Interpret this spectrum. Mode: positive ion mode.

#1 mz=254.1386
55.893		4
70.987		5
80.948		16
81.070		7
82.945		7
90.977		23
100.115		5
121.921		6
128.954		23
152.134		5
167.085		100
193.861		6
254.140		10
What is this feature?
Ion formula C13H20NO4+; adduct and structure open. This scan alone may not settle the call. Retention 208 s.

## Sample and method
Source: Homo sapiens
MS platform: Q Exactive
This injection: material: blood plasma
Dataset: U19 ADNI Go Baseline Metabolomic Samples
